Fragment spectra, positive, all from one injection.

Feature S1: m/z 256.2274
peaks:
  55.055: 103  # C4H7+
  57.070: 56  # C4H9+
  67.055: 130  # C5H7+
  69.070: 177  # C5H9+
  71.086: 70  # C5H11+
  81.070: 191  # C6H9+
  83.086: 148  # C6H11+
  89.060: 198
  93.070: 51  # C7H9+
  95.086: 283  # C7H11+
  97.101: 156  # C7H13+
  107.086: 77  # C8H11+
  109.101: 177  # C8H13+
  111.117: 78  # C8H15+
  119.086: 49  # C9H11+
  121.101: 106  # C9H13+
  123.081: 99  # C8H11O+
  123.117: 65  # C9H15+
  133.086: 142
  139.112: 44  # C9H15O+
  141.091: 63  # C8H13O2+
  167.086: 1000
  168.089: 197
  203.180: 138  # C15H23+ (2 H2O + NH3 lost)
  221.190: 66  # C15H25O+ (H2O + NH3 lost)
  239.149: 117
  240.097: 143
  256.227: 49  # C15H30NO2+ (precursor)
Ion formula probably C15H30NO2+. A better scan would help confirm this. (p = 0.81). RT = 4.8 min

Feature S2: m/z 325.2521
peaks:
  67.055: 58  # C5H7+
  81.070: 72  # C6H9+
  93.070: 57  # C7H9+
  95.086: 127  # C7H11+
  98.984: 794
  105.070: 76  # C8H9+
  107.086: 113  # C8H11+
  109.101: 136  # C8H13+
  119.086: 82  # C9H11+
  121.102: 51  # C9H13+
  127.112: 58  # C8H15O+
  131.086: 50  # C10H11+
  133.102: 70  # C10H13+
  145.102: 323  # C11H13+
  147.117: 769  # C11H15+
  148.120: 78
  159.117: 94  # C12H15+
  161.133: 87  # C12H17+
  165.128: 87  # C11H17O+
  174.993: 113
  197.133: 50  # C15H17+
  199.149: 102  # C15H19+
  211.148: 67  # C16H19+
  213.164: 104  # C16H21+
  215.180: 97  # C16H23+
  307.242: 235  # C23H31+ (H2O lost)
  308.245: 64
  325.253: 1000  # C23H33O+ (precursor)
Composition C23H33O+; not identified further. A better scan would help confirm this. (p = 0.93). RT = 4.8 min

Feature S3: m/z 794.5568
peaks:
  145.101: 41  # C11H13+
  147.117: 98  # C11H15+
  325.253: 459  # C23H33O+
  326.256: 97
  335.237: 49  # C24H31O+
  353.248: 133  # C24H33O2+
  371.258: 1000  # C24H35O3+
  372.262: 231
  373.275: 44  # C24H37O3+
  389.269: 558  # C24H37O4+
  390.272: 125
  391.285: 41  # C24H39O4+
  406.295: 99  # C24H40NO4+
C48H76NO8+; most likely C24H36O4 as [2M+NH4]+. No structure assigned. Class: Steroids and steroid derivatives. Another ion of the same compound would help confirm this. (p = 0.76). RT = 4.8 min

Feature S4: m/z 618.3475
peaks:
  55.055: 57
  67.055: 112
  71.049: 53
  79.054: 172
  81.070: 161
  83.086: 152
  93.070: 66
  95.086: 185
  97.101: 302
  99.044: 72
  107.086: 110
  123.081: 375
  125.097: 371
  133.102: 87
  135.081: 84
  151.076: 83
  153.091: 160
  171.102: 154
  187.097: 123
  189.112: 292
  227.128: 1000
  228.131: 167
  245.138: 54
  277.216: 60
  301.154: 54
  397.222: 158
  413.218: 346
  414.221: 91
Small ions: 171.102 C9H15O3+, 151.076 C9H11O2+, 135.081 C9H11O+, 133.102 C10H13+, 125.097 C8H13O+, 123.081 C8H11O+, 107.086 C8H11+, 99.044 C5H7O2+, 97.101 C7H13+, 95.086 C7H11+, 93.070 C7H9+, 83.086 C6H11+, 81.070 C6H9+, 79.054 C6H7+, 71.049 C4H7O+, 67.055 C5H7+, 55.055 C4H7+. Tentative formulas, best first: C30H52NO12+ 0.39. RT = 4.7 min

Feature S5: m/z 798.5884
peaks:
  145.101: 120  # C11H13+
  149.133: 49  # C11H17+
  215.180: 45  # C16H23+
  309.258: 576  # C23H33+
  310.261: 134
  337.253: 145  # C24H33O+
  355.263: 476  # C24H35O2+
  356.267: 109
  373.274: 745  # C24H37O3+
  374.277: 184
  391.284: 1000  # C24H39O4+
  392.288: 247
Likely 12-Ketolithocholic acid, CC(CCC(=O)O)C1CCC2C3CCC4CC(O)CCC4(C)C3CC(=O)C12C or a close isomer (C24H38O4, [2M+NH4]+). Class: Steroids and steroid derivatives. Another ion of the same compound would help confirm this. (p = 0.75). RT = 4.7 min

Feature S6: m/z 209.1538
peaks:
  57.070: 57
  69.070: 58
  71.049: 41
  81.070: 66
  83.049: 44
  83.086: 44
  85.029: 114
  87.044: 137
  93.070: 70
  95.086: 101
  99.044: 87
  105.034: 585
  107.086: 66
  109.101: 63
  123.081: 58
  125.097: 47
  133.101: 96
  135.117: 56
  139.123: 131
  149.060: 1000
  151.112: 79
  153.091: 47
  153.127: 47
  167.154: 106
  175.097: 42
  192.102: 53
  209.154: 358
Ion formula probably C13H21O2+. RT = 4.8 min

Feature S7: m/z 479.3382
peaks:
  67.055: 125  # C5H7+
  69.070: 152  # C5H9+
  81.070: 312  # C6H9+
  93.070: 184  # C7H9+
  95.086: 254  # C7H11+
  99.080: 155  # C6H11O+
  101.060: 109  # C5H9O2+
  105.070: 182  # C8H9+
  107.086: 244  # C8H11+
  109.101: 221  # C8H13+
  119.086: 147  # C9H11+
  121.101: 107  # C9H13+
  125.096: 166  # C8H13O+
  131.086: 126  # C10H11+
  133.101: 126  # C10H13+
  145.101: 130  # C11H13+
  149.096: 231  # C10H13O+
  149.133: 115  # C11H17+
  159.117: 107  # C12H15+
  161.132: 106  # C12H17+
  165.091: 452  # C10H13O2+
  167.070: 205  # C9H11O3+
  189.128: 165  # C13H17O+
  291.170: 113
  361.275: 128  # C23H37O3+
  433.233: 1000
  434.236: 214
  435.248: 476
Ion formula probably C28H47O6+. A better scan would help confirm this. (p = 0.71). RT = 4.8 min

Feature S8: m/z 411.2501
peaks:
  89.060: 10
  152.995: 14
  162.979: 16
  180.990: 146
  237.052: 18
  255.063: 16  # C13H12NaO4+
  293.115: 8
  311.126: 9  # C17H20NaO4+
  311.264: 7
  367.188: 6  # C21H28NaO4+ (C3H8 lost)
  411.251: 1000  # C24H36NaO4+ (precursor)
C24H36NaO4+; most likely C24H36O4 as [M+Na]+. No structure assigned. Class: Steroids and steroid derivatives. Another ion of the same compound would help confirm this. (p = 0.82). RT = 4.8 min

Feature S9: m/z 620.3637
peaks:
  55.055: 88  # C4H7+
  67.055: 76  # C5H7+
  79.054: 45  # C6H7+
  83.086: 98  # C6H11+
  97.101: 412  # C7H13+
  107.086: 133  # C8H11+
  125.096: 509  # C8H13O+
  126.100: 70
  135.081: 57  # C9H11O+
  153.091: 149  # C9H13O2+
  171.102: 218  # C9H15O3+
  189.112: 333  # C9H17O4+
  227.128: 1000  # C12H19O4+
  228.131: 122
  245.138: 105  # C12H21O5+
  379.211: 43
  397.222: 259  # C21H33O7+
  398.224: 54
  415.233: 333  # C21H35O8+
  416.237: 82
Ion formula probably C30H54NO12+. RT = 4.8 min

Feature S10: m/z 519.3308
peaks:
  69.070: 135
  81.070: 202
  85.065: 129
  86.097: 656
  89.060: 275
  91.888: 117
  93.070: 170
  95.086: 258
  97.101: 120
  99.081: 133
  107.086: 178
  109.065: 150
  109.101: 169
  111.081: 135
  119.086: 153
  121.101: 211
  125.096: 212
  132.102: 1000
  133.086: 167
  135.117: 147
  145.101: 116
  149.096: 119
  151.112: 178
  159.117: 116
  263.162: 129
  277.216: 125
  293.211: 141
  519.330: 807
Small ions: 159.117 C12H15+, 151.112 C10H15O+, 149.096 C10H13O+, 145.101 C11H13+, 135.117 C10H15+, 133.086 C6H13O3+, 132.102 C6H14NO2+, 125.096 C8H13O+, 121.101 C9H13+, 119.086 C9H11+, 111.081 C7H11O+, 109.101 C8H13+, 109.065 C7H9O+, 107.086 C8H11+, 99.081 C6H11O+, 97.101 C7H13+, 95.086 C7H11+, 93.070 C7H9+, 89.060 C4H9O2+, 86.097 C5H12N+, 85.065 C5H9O+, 81.070 C6H9+, 69.070 C5H9+. RT = 4.7 min

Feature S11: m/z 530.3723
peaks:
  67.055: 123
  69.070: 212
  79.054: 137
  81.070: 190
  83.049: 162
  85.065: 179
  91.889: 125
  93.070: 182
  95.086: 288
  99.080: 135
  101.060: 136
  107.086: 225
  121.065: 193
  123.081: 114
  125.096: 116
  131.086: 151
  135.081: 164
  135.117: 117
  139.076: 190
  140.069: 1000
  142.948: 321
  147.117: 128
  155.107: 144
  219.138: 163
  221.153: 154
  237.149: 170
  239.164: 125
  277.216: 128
Small ions: 155.107 C9H15O2+, 147.117 C11H15+, 139.076 C8H11O2+, 135.117 C10H15+, 135.081 C9H11O+, 131.086 C10H11+, 125.096 C8H13O+, 123.081 C8H11O+, 121.065 C8H9O+, 107.086 C8H11+, 101.060 C5H9O2+, 99.080 C6H11O+, 95.086 C7H11+, 93.070 C7H9+, 85.065 C5H9O+, 83.049 C5H7O+, 81.070 C6H9+, 79.054 C6H7+, 69.070 C5H9+, 67.055 C5H7+. RT = 4.7 min

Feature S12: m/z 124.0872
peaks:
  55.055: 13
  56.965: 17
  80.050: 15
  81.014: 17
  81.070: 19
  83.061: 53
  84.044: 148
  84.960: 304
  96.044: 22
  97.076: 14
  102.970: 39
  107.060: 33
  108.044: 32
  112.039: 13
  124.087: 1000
Ion formula probably C6H10N3+. The call may need more than this one scan. RT = 4.7 min

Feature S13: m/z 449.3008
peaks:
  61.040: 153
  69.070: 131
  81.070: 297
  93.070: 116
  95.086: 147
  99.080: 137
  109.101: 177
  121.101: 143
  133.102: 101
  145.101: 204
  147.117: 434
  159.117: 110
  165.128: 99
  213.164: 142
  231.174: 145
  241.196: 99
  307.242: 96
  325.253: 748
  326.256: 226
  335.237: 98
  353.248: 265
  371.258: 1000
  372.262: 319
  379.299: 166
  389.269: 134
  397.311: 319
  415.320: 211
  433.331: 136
Tentative formulas, best first: C25H41N2O5+ 0.68. Under C25H41N2O5+: peaks explained: 389.269 C24H37O4+, 371.258 C24H35O3+, 353.248 C24H33O2+, 335.237 C24H31O+, 325.253 C23H33O+, 307.242 C23H31+, 241.196 C18H25+, 231.174 C16H23O+, 213.164 C16H21+, 165.128 C11H17O+, 159.117 C12H15+, 147.117 C11H15+, 145.101 C11H13+, 133.102 C10H13+, 121.101 C9H13+, 109.101 C8H13+, 99.080 C6H11O+, 95.086 C7H11+, 93.070 C7H9+, 81.070 C6H9+, 69.070 C5H9+. RT = 4.8 min

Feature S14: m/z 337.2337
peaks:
  81.070: 118  # C6H9+
  93.070: 75  # C7H9+
  95.086: 166  # C7H11+
  105.070: 76  # C8H9+
  107.086: 127  # C8H11+
  109.101: 74  # C8H13+
  119.086: 102  # C9H11+
  121.101: 77  # C9H13+
  131.086: 96  # C10H11+
  133.101: 77  # C10H13+
  143.086: 89  # C11H11+
  145.101: 121  # C11H13+
  147.117: 102  # C11H15+
  159.117: 88  # C12H15+
  171.117: 102  # C13H15+
  183.117: 79
  199.149: 104  # C15H19+
  209.133: 151
  211.148: 100
  223.148: 64
  225.164: 83
  227.143: 154
  255.174: 140
  293.226: 67
  309.258: 130
  319.242: 274
  320.244: 72
  337.235: 1000  # C18H34NaO4+ (precursor)
Ion formula probably C18H34NaO4+. Another ion of the same compound would help confirm this. (p = 0.84). RT = 4.7 min

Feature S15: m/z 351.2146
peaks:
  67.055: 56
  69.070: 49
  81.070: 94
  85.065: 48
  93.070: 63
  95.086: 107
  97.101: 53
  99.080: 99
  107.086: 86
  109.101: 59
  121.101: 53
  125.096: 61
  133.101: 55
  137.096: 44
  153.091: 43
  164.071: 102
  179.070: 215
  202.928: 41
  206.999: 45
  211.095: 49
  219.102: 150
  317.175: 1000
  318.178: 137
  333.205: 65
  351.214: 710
Ion formula probably C18H32NaO5+. RT = 4.7 min

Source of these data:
Organism or sample type: Homo sapiens
Instrument: Q Exactive
Study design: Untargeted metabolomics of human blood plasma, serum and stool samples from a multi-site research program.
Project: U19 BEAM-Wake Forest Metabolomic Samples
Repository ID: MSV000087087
